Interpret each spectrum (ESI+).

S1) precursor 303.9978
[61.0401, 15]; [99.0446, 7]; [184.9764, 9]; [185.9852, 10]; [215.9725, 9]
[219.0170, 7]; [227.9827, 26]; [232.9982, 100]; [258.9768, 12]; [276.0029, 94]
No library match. Formula: undetermined. Losses from the precursor: CO to 276.0029, CH3NO to 258.9768. Small ions: 99.0446 C5H7O2+. RT 0.2 min.

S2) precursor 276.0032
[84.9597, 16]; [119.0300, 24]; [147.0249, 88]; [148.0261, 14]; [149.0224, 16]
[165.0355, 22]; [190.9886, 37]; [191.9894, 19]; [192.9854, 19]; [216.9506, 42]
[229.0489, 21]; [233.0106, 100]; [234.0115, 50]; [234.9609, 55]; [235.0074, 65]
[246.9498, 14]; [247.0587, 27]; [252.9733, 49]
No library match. Formula: undetermined. RT 0.2 min.

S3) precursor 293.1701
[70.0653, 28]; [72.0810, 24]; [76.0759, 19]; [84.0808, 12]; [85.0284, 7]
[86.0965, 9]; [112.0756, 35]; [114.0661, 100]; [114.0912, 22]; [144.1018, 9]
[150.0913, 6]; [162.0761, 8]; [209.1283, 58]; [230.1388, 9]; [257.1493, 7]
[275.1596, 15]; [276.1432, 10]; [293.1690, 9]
C12H25N2O6+; most likely C12H24N2O6 as [M+H]+. No structure assigned. Confidence 0.94. RT 0.3 min.
Peak assignments: 70.0653 = C4H8N+; 72.0810 = C4H10N+; 76.0759 = C3H10NO+; 84.0808 = C5H10N+; 85.0284 = C4H5O2+; 86.0965 = C5H12N+; 112.0756 = C6H10NO+; 114.0912 = C6H12NO+; 144.1018 = C7H14NO2+; 150.0913 = C9H12NO+; 162.0761 = C6H12NO4+; 209.1283 = C11H17N2O2+; 230.1388 = C11H20NO4+; 257.1493 = C12H21N2O4+; 275.1596 = C12H23N2O5+; 276.1432 = C12H22NO6+; 293.1690 = C12H25N2O6+ (precursor)

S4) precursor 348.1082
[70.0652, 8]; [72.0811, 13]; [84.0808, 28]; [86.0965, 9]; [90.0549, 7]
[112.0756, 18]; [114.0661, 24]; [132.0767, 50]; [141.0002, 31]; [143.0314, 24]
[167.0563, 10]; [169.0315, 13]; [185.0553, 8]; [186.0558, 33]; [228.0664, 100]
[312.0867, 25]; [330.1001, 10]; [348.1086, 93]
C12H23NNaO7S+; most likely C12H23NO7S as [M+Na]+. No structure assigned. Another ion of the same compound would help confirm this. Confidence 0.77. RT 0.4 min.
Peak assignments: 70.0652 = C4H8N+; 72.0811 = C4H10N+; 84.0808 = C5H10N+; 86.0965 = C5H12N+; 90.0549 = C3H8NO2+; 112.0756 = C6H10NO+; 141.0002 = C6H5O2S+; 143.0314 = C4H8NaO4+; 169.0315 = C8H9O2S+; 186.0558 = C6H13NNaO2S+; 228.0664 = C8H15NNaO3S+; 348.1086 = C12H23NNaO7S+ (precursor)

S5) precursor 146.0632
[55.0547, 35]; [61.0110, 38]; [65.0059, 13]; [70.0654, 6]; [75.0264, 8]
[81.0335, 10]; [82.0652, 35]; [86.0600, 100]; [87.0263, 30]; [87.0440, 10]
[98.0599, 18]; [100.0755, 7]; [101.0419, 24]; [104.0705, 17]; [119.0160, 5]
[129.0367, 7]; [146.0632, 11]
Composition C6H12NOS+; not identified further. A better scan would help confirm this. Confidence 0.93. RT 0.4 min.
Peak assignments: 55.0547 = C4H7+; 61.0110 = C2H5S+; 65.0059 = CH5OS+; 70.0654 = C4H8N+; 75.0264 = C3H7S+; 81.0335 = C5H5O+; 82.0652 = C5H8N+; 86.0600 = C4H8NO+; 87.0263 = C4H7S+; 98.0599 = C5H8NO+; 100.0755 = C5H10NO+; 101.0419 = C5H9S+; 129.0367 = C6H9OS+; 146.0632 = C6H12NOS+ (precursor)

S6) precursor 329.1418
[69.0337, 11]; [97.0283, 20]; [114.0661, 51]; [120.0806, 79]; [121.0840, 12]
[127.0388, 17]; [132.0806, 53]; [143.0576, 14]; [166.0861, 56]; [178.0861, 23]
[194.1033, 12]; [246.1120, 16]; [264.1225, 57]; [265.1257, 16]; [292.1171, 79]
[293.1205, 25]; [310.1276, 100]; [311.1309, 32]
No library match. Formula: undetermined. Small ions: 132.0806 C9H10N+, 127.0388 C6H7O3+, 120.0806 C8H10N+, 114.0661 C4H8N3O+, 97.0283 C5H5O2+, 69.0337 C4H5O+. Commonly read as 120.0806 (phenylalanine immonium), though other structures fit. RT 0.5 min.

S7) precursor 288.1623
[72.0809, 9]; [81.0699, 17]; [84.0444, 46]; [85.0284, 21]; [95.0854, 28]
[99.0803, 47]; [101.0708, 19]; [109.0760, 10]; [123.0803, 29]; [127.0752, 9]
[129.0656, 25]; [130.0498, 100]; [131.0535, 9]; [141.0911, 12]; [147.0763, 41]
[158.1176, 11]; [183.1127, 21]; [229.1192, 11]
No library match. Candidate ion formulas, none certain: C14H26NO3S+, score 0.28. Small ions: 158.1176 C8H16NO2+, 147.0763 C5H11N2O3+, 141.0911 C8H13O2+, 130.0498 C5H8NO3+, 127.0752 C7H11O2+, 123.0803 C8H11O+, 101.0708 C4H9N2O+, 99.0803 C6H11O+, 95.0854 C7H11+, 85.0284 C4H5O2+, 84.0444 C4H6NO+, 81.0699 C6H9+, 72.0809 C4H10N+. Commonly read as 84.0444 (glutamate or glutamine fragment), though other structures fit. RT 0.8 min.

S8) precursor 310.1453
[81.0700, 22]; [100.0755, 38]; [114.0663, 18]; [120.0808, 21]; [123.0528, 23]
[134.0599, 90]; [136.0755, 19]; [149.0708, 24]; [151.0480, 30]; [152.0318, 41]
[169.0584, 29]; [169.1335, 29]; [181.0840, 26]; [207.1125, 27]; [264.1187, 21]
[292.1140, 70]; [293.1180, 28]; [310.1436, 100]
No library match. Formula: undetermined. Small ions: 136.0755 C8H10NO+, 120.0808 C8H10N+, 100.0755 C5H10NO+, 81.0700 C6H9+. Commonly read as 136.0755 (tyrosine immonium), 120.0808 (phenylalanine immonium), though other structures fit. RT 0.9 min.

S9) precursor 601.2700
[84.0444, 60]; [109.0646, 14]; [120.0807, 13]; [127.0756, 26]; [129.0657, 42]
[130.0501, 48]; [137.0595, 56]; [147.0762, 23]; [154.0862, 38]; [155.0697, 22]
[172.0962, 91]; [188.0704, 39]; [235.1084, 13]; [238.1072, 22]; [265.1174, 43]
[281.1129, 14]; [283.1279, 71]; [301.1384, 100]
Possibly a dimer of the ion at 301.1384. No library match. Candidate ion formulas, none certain: C26H41N4O12+, score 0.47. Small ions: 154.0862 C8H12NO2+, 147.0762 C5H11N2O3+, 130.0501 C5H8NO3+, 129.0657 C5H9N2O2+, 127.0756 C7H11O2+, 120.0807 C8H10N+, 109.0646 C7H9O+, 84.0444 C4H6NO+. Commonly read as 84.0444 (glutamate or glutamine fragment), though other structures fit. RT 0.9 min.

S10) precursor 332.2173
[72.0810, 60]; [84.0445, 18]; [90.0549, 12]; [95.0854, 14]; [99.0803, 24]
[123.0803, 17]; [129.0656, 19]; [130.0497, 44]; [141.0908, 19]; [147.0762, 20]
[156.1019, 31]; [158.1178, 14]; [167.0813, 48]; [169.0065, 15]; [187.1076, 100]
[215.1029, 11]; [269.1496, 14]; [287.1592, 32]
Tentative composition C15H30N3O5+. Likely class: Carboxylic acids and derivatives. Confidence 0.59. RT 1.0 min.
Peak assignments: 72.0810 = C4H10N+; 84.0445 = C4H6NO+; 90.0549 = C3H8NO2+; 95.0854 = C7H11+; 99.0803 = C6H11O+; 123.0803 = C8H11O+; 129.0656 = C5H9N2O2+; 130.0497 = C5H8NO3+; 141.0908 = C8H13O2+; 147.0762 = C5H11N2O3+; 156.1019 = C8H14NO2+; 158.1178 = C8H16NO2+; 167.0813 = C8H11N2O2+; 187.1076 = C8H15N2O3+; 215.1029 = C9H15N2O4+; 269.1496 = C13H21N2O4+; 287.1592 = C13H23N2O5+

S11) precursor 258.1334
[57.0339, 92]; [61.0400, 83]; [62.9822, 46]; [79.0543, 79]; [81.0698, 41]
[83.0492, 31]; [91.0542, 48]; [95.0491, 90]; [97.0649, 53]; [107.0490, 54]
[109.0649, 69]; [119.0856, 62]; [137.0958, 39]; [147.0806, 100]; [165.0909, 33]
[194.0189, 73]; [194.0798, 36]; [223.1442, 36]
Tentative composition C12H20NO5+. Confidence 0.83. RT 1.0 min.
Peak assignments: 57.0339 = C3H5O+; 79.0543 = C6H7+; 81.0698 = C6H9+; 83.0492 = C5H7O+; 91.0542 = C7H7+; 95.0491 = C6H7O+; 97.0649 = C6H9O+; 107.0490 = C7H7O+; 109.0649 = C7H9O+; 119.0856 = C9H11+; 137.0958 = C9H13O+; 147.0806 = C10H11O+; 165.0909 = C10H13O2+

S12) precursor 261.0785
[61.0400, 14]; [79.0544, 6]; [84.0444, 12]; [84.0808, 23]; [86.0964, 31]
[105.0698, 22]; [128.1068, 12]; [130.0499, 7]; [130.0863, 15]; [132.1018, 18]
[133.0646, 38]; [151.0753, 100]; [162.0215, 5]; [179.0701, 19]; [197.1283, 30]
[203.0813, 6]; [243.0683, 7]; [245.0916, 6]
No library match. Formula: undetermined. Small ions: 105.0698 C8H9+, 79.0544 C6H7+. RT 1.1 min.

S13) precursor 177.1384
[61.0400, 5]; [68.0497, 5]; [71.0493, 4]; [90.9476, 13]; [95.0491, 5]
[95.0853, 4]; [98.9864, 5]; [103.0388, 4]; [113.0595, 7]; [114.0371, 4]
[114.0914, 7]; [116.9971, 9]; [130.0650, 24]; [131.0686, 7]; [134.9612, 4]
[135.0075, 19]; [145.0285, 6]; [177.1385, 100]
Tentative composition C11H17N2+. RT 1.2 min.

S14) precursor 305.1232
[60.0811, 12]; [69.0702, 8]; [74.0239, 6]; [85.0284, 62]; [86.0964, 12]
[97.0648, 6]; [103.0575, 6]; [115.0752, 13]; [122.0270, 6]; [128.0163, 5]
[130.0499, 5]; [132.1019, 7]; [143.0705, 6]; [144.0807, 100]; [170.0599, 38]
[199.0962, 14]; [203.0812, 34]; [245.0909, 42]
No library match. Formula: undetermined. Small ions: 144.0807 C10H10N+, 143.0705 C7H11O3+, 132.1019 C6H14NO2+, 130.0499 C5H8NO3+, 115.0752 C6H11O2+, 97.0648 C6H9O+, 86.0964 C5H12N+, 85.0284 C4H5O2+, 74.0239 C2H4NO2+, 69.0702 C5H9+, 60.0811 C3H10N+. Commonly read as 85.0284 (the acylcarnitine marker), though other structures fit. RT 1.4 min.

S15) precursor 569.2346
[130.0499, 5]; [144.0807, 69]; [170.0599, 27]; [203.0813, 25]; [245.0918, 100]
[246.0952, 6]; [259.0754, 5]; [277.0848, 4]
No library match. Formula: undetermined. Small ions: 144.0807 C10H10N+. RT 1.5 min.

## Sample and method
Organism or sample type: Homo sapiens
Mass spectrometer: Q Exactive
Clinical group: type 1 diabetes, overweight
Material: urine
Method: C18 RP-UHPLC, positive mode, Q Exactive
Title: IIN - Seed Urine Data
MassIVE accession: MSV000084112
